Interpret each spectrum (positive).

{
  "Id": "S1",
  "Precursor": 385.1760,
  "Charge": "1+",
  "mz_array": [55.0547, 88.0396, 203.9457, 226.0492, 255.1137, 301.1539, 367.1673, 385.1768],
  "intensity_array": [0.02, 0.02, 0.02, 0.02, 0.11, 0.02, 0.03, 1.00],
  "ion": ["C4H7+", "C3H6NO2+", "", "C13H8NO3+", "C15H15N2O2+", "C17H21N2O3+ (C4H4O2 lost)", "", "precursor"]
}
Tentative composition C21H25N2O5+. Confidence 0.65. Retention 225 s.

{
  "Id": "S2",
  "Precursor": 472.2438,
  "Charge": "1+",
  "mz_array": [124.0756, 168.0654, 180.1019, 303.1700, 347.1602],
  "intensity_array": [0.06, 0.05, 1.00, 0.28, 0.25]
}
Candidate ion formulas, none certain: C25H34N3O6+ (82% of fragment height). The first would be C25H33N3O6 as [M+H]+. Under C25H34N3O6+: main product ions: 347.1602 C18H23N2O5+, 303.1700 C17H23N2O3+, 180.1019 C10H14NO2+, 168.0654 C8H10NO3+, 124.0756 C7H10NO+. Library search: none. Retention 227 s.

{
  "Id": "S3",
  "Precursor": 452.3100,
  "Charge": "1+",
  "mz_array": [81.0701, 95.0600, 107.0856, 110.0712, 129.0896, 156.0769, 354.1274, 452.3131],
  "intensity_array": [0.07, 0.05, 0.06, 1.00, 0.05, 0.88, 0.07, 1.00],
  "ion": ["C6H9+", "C5H7N2+", "C8H11+", "C5H8N3+", "", "C6H10N3O2+", "", "precursor"]
}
Ion C24H42N3O5+, likely [M+H]+ of C24H41N3O5; structure open. A better scan would help confirm this. Confidence 0.75. Retention 229 s.
Ranked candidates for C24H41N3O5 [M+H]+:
- O=C(O)CCCCCCCCCCCCCCCCC(=O)NC(Cc1cnc[nH]1)C(=O)O (in silico) 0.09
- O=C(CCCCCCCC1OC1CCCCCCCCO)NC(Cc1cnc[nH]1)C(=O)O (in silico) 0.03
- something else 0.88

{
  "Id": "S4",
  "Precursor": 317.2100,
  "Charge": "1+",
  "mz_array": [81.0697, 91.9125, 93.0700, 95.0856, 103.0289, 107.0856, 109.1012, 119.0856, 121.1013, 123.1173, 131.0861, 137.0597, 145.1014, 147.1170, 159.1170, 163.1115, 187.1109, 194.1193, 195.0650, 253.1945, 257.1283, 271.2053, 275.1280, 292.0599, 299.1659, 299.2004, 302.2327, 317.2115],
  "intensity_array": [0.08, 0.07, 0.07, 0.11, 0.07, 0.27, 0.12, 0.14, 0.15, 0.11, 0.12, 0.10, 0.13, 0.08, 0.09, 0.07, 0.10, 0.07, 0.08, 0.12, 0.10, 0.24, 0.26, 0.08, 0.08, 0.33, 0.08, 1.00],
  "ion": ["C6H9+", "", "C7H9+", "C7H11+", "", "C8H11+", "C8H13+", "C9H11+", "C9H13+", "C9H15+", "C10H11+", "C8H9O2+", "C11H13+", "C11H15+", "C12H15+", "C11H15O+", "C13H15O+", "", "", "C19H25+ (CH2O2 + H2O lost)", "", "C19H27O+ (CH2O2 lost)", "", "", "", "C20H27O2+ (H2O lost)", "", "precursor"]
}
Tentative composition C20H29O3+. Confidence 0.80. Retention 229 s.

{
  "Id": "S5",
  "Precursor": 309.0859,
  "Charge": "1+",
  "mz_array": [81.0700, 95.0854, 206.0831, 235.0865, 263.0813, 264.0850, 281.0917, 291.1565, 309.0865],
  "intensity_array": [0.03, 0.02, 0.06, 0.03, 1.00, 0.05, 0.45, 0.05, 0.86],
  "ion": ["", "", "", "", "C16H11N2O2+ (CH2O2 lost)", "", "C16H13N2O3+ (CO lost)", "", "precursor"]
}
Likely Flazin, O=C(O)c1cc2c([nH]c3ccccc32)c(-c2ccc(CO)o2)n1 (C17H12N2O4, [M+H]+). Confidence 0.76. Retention 229 s.
Ranked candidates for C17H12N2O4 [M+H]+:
- Flazin, O=C(O)c1cc2c([nH]c3ccccc32)c(-c2ccc(CO)o2)n1 0.76
- something else 0.24

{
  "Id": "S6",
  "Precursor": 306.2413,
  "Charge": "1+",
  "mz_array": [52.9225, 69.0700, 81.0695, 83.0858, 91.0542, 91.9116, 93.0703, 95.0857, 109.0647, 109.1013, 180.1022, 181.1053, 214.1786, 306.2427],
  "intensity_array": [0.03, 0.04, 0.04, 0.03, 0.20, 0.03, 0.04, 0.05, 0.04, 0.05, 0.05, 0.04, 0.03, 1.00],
  "ion": ["", "C5H9+", "C6H9+", "C6H11+", "C7H7+", "", "C7H9+", "C7H11+", "C7H9O+", "C8H13+", "C10H14NO2+", "", "", "precursor"]
}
Tentative composition C19H32NO2+. A better scan would help confirm this. Confidence 0.54. Retention 230 s.
Ranked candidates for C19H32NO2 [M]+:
- C[N+](C)(CCCCCCCCCC(=O)O)Cc1ccccc1 (in silico) 0.10
- something else 0.90

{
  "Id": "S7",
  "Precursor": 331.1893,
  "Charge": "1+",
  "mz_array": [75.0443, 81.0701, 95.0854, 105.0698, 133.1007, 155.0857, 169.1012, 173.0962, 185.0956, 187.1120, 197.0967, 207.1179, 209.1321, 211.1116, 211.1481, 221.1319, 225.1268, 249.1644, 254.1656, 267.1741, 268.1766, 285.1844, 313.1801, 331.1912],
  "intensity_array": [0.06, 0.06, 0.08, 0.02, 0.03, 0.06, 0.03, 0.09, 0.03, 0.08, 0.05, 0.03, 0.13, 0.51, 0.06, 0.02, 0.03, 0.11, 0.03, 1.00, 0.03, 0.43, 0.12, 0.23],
  "ion": ["C3H7O2+", "C6H9+", "C7H11+", "", "", "C12H11+", "", "C12H13O+", "", "C13H15O+", "C14H13O+", "", "C16H17+", "C15H15O+", "C16H19+", "", "", "C19H21+ (CH6O4 lost)", "", "C19H23O+ (CH2O2 + H2O lost)", "", "C19H25O2+ (CH2O2 lost)", "C20H25O3+ (H2O lost)", "precursor"]
}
[M+H]+ of C20H26O4; a weak lead is 15-Hydroxy-7-oxodehydroabietic acid, CC(C)(O)c1ccc2c(c1)C(=O)CC1C(C)(C(=O)O)CCCC21C or something close to it. Class: Prenol lipids. Confidence 0.67. Retention 230 s.
Ranked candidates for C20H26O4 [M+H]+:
- 15-Hydroxy-7-oxodehydroabietic acid, CC(C)(O)c1ccc2c(c1)C(=O)CC1C(C)(C(=O)O)CCCC21C 0.24
- C=C(CO)c1ccc2c(c1)C(O)CC1C(C)(C(=O)O)CCCC21C 0.12
- something else 0.64

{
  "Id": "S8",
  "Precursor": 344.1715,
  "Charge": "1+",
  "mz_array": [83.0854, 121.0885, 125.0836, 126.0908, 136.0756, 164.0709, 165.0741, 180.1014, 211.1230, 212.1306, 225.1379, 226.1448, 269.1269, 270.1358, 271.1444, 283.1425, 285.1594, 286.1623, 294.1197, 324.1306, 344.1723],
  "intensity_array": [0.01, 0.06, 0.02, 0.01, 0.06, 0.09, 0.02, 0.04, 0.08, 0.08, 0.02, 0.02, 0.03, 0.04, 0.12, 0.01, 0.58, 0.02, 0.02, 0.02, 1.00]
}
Neutral losses: C5H8O4 to 212.1306. Low-mass fragments fit 136.0756 C8H10NO+. No confident formula. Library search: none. Retention 230 s.

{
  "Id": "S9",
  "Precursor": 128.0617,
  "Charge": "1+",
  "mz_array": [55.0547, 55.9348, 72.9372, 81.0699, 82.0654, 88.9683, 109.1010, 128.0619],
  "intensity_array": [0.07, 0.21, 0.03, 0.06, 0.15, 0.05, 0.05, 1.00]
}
Likely inorganic or metal-containing ion. A better scan would help confirm this. Confidence 0.77. Retention 233 s.

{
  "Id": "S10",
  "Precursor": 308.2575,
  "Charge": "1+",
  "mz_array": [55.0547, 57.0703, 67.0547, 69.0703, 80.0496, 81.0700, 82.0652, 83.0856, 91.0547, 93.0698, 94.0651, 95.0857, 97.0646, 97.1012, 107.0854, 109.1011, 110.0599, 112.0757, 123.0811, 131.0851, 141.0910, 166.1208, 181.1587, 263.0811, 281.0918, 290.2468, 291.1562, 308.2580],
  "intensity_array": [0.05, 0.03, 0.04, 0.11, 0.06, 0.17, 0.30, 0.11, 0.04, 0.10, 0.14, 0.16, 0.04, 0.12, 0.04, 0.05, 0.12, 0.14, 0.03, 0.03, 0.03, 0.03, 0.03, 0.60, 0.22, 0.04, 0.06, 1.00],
  "ion": ["C4H7+", "C4H9+", "C5H7+", "C5H9+", "C5H6N+", "C6H9+", "C5H8N+", "C6H11+", "C7H7+", "C7H9+", "C6H8N+", "C7H11+", "C6H9O+", "C7H13+", "C8H11+", "C8H13+", "C6H8NO+", "C6H10NO+", "C8H11O+", "C10H11+", "C8H13O2+", "", "C12H21O+", "", "", "", "", "precursor"]
}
Tentative composition C19H34NO2+. A better scan would help confirm this. Confidence 0.90. Retention 233 s.
Ranked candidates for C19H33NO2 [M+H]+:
- CCC=C(C)C(O)CC(C)C=C1CN2CCCC2C(C)(O)C1 0.13
- 3-methyl-4-tridecyl-1H-pyrrole-2-carboxylic acid, CCCCCCCCCCCCCc1c[nH]c(C(=O)O)c1C 0.07
- COC(C(C)C(C)C(O)C1=CCC(C)C=C1)C1CCCN1C 0.06
- something else 0.74

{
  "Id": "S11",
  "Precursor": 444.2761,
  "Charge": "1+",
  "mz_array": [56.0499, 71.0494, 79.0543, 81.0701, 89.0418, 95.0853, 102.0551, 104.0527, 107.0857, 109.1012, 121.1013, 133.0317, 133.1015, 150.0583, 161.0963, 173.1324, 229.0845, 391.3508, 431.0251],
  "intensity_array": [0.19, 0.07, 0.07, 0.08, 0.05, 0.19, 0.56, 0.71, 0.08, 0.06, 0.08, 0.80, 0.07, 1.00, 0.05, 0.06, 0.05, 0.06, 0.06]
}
Low-mass fragments fit 173.1324 C13H17+, 133.1015 C10H13+, 121.1013 C9H13+, 109.1012 C8H13+, 107.0857 C8H11+, 102.0551 C4H8NO2+, 95.0853 C7H11+, 81.0701 C6H9+, 79.0543 C6H7+, 71.0494 C4H7O+, 56.0499 C3H6N+. Candidate ion formulas, none certain: C23H42NO5S+ (91% of fragment height). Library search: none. Retention 234 s.

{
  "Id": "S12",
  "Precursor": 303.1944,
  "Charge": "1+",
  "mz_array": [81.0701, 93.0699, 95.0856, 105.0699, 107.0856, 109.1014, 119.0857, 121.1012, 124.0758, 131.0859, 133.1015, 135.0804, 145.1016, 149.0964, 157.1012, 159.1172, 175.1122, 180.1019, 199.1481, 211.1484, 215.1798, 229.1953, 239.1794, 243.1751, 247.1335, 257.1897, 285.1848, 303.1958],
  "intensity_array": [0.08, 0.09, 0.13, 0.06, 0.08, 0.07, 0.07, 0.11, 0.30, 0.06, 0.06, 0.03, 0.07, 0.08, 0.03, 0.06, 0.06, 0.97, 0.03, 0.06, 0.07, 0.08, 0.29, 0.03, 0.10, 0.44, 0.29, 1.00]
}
Ion formula C19H27O3+; adduct and structure open. This ion alone may not settle the call. Retention 234 s.

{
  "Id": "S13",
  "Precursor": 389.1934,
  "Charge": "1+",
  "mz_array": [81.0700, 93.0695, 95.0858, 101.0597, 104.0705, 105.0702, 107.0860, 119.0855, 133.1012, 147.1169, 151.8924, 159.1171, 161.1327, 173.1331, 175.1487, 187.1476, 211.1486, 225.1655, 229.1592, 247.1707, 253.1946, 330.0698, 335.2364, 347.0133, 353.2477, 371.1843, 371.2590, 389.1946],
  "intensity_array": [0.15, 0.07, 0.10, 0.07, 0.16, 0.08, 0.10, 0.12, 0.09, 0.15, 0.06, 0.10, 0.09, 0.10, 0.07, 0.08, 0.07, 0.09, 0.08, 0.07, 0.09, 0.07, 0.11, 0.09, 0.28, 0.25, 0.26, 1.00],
  "ion": ["C6H9+", "C7H9+", "C7H11+", "C5H9O2+", "", "C8H9+", "C8H11+", "C9H11+", "C10H13+", "C11H15+", "", "C12H15+", "C12H17+", "C13H17+", "C13H19+", "C14H19+", "C16H19+", "", "C16H21O+", "", "C19H25+", "", "", "", "", "C20H28NaO5+ (H2O lost)", "", "precursor"]
}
Tentative composition C20H30NaO6+. Confidence 0.80. Retention 235 s.

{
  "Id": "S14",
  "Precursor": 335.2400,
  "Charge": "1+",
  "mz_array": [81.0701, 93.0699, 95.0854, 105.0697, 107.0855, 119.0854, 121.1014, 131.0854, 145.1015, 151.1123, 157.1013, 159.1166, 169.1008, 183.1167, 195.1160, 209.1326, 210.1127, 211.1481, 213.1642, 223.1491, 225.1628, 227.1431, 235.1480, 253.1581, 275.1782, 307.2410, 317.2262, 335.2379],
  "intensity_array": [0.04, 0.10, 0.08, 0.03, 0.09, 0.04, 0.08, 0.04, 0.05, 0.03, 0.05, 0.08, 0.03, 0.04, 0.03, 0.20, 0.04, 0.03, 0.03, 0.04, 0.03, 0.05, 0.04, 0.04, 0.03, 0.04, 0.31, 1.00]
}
Low-mass fragments fit 159.1166 C12H15+, 151.1123 C10H15O+, 145.1015 C11H13+, 131.0854 C10H11+, 121.1014 C9H13+, 119.0854 C9H11+, 107.0855 C8H11+, 105.0697 C8H9+, 95.0854 C7H11+, 93.0699 C7H9+, 81.0701 C6H9+. No confident formula. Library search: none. Retention 237 s.

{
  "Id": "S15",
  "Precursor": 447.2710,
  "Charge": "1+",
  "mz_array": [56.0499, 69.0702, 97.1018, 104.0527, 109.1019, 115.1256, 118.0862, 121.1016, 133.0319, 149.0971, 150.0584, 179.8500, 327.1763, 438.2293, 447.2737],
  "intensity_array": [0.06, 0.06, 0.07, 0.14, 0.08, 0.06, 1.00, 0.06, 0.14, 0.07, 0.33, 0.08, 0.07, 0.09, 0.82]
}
Low-mass fragments fit 121.1016 C9H13+, 118.0862 C5H12NO2+, 97.1018 C7H13+, 69.0702 C5H9+, 56.0499 C3H6N+. No confident formula. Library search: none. Retention 238 s.

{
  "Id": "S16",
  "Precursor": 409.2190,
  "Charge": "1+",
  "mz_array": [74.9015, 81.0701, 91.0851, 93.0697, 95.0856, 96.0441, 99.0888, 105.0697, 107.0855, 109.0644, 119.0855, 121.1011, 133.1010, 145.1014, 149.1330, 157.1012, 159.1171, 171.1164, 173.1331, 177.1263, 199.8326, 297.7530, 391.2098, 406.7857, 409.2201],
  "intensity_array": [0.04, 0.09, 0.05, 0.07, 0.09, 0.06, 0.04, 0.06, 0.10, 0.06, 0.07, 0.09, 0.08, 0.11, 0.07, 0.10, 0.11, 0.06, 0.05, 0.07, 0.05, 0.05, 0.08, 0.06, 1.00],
  "ion": ["", "C6H9+", "", "C7H9+", "C7H11+", "", "", "C8H9+", "C8H11+", "C7H9O+", "C9H11+", "C9H13+", "C10H13+", "C11H13+", "C11H17+", "C12H13+", "C12H15+", "C13H15+", "C13H17+", "", "", "", "C20H32NaO6+ (H2O lost)", "", "precursor"]
}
Tentative composition C20H34NaO7+. Confidence 0.74. Retention 239 s.

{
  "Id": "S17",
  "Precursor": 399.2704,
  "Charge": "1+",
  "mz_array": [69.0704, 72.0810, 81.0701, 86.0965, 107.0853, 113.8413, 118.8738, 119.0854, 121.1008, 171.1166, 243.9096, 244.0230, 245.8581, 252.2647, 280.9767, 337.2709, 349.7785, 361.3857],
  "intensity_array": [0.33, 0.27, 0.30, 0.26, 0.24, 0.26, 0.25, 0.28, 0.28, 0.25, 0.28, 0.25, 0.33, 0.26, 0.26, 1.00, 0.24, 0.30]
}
Low-mass fragments fit 171.1166 C13H15+, 121.1008 C9H13+, 119.0854 C9H11+, 107.0853 C8H11+, 86.0965 C5H12N+, 81.0701 C6H9+, 72.0810 C4H10N+, 69.0704 C5H9+. Often a marker: 86.0965 (leucine or isoleucine immonium); isomers are possible. No confident formula. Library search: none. Retention 239 s.

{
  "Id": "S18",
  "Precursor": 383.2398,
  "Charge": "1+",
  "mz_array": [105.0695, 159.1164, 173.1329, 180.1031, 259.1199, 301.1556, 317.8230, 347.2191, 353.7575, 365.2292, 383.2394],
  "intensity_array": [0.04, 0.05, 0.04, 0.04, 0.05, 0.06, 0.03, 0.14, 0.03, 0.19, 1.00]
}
Neutral losses: H2O to 365.2292, 2 H2O to 347.2191. Low-mass fragments fit 173.1329 C13H17+, 159.1164 C12H15+, 105.0695 C8H9+. No confident formula. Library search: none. Retention 240 s.

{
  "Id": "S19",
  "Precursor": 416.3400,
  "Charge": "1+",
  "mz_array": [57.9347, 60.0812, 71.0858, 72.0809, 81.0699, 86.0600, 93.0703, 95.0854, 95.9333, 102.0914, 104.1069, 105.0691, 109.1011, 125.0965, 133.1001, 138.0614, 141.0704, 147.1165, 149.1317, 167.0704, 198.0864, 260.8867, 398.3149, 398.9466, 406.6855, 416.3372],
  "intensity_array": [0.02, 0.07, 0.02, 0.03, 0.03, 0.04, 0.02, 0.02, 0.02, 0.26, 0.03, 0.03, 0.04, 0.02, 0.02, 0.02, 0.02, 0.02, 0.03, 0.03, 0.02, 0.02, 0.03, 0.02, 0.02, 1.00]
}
Low-mass fragments fit 147.1165 C11H15+, 141.0704 C11H9+, 125.0965 C8H13O+, 109.1011 C8H13+, 104.1069 C5H14NO+, 102.0914 C5H12NO+, 95.0854 C7H11+, 93.0703 C7H9+, 86.0600 C4H8NO+, 81.0699 C6H9+, 72.0809 C4H10N+, 71.0858 C5H11+, 60.0812 C3H10N+. No confident formula. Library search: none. Retention 241 s.

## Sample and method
Sample origin: Mus musculus
Instrument: Q Exactive
Strain: C57BL/6N
Latitude and longitude as deposited: 40.10 N, 107.25 W
Method: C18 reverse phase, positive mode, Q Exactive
Setting: chronic disruption of rhythms
Social defeat: SHC
Treatment: vehicle (borate-buffered saline)
Material: feces
Time: day -1
Dataset: ONR Primary - Stool
